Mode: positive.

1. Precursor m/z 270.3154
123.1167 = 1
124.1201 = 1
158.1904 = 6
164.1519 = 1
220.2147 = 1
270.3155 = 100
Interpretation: By mass alone: 158.1904 C10H24N+. Retention 9.9 min.

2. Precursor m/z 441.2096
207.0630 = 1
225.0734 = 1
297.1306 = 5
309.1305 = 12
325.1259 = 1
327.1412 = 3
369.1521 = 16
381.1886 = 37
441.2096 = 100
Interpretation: Unknown. Retention 10.0 min.

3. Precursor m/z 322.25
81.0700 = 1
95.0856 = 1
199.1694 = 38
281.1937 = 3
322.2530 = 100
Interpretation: No annotation. Retention 10.0 min.

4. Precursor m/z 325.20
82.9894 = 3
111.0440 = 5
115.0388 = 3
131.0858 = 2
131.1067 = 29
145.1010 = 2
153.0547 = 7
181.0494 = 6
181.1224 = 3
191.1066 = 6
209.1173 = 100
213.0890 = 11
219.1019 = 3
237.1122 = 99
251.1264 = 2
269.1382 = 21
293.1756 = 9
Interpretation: By mass alone: 153.0547 C8H9O3+, 131.1067 C7H15O2+, 111.0440 C6H7O2+. Retention 10.1 min.

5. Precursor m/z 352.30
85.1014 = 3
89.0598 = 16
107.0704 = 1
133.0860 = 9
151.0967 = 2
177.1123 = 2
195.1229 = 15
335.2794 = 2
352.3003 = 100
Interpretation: By mass alone: 151.0967 C6H15O4+, 133.0860 C6H13O3+, 107.0704 C4H11O3+, 89.0598 C4H9O2+, 85.1014 C6H13+. Commonly read as 133.0860 (polyethylene glycol unit), 89.0598 (polyethylene glycol unit), though other structures fit. Retention 10.3 min.

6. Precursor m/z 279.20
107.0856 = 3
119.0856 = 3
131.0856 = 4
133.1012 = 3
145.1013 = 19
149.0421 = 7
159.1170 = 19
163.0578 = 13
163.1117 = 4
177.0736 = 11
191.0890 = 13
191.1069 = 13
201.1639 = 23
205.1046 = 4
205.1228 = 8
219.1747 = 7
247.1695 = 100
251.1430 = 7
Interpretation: No annotation. Retention 10.3 min.

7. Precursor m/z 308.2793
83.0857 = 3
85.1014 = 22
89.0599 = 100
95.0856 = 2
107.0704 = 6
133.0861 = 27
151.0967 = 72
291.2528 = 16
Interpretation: By mass alone: 151.0967 C6H15O4+, 107.0704 C4H11O3+, 89.0599 C4H9O2+, 85.1014 C6H13+. Commonly read as 89.0599 (polyethylene glycol unit), though other structures fit. Retention 10.3 min.

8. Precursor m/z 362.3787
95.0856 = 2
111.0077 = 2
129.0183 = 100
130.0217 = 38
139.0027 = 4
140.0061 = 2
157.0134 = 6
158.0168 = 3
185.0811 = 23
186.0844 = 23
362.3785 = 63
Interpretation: By mass alone: 157.0134 C6H5O5+, 129.0183 C5H5O4+. Retention 10.5 min.

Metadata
Source given for the study: environmental samples
Mass spectrometer: Q Exactive
Study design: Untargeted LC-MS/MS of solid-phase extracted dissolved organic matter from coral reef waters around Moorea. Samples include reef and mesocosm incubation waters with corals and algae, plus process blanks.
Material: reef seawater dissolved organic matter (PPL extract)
Setting: coral reef, Moorea
Extract: solid-phase extraction (PPL)
Data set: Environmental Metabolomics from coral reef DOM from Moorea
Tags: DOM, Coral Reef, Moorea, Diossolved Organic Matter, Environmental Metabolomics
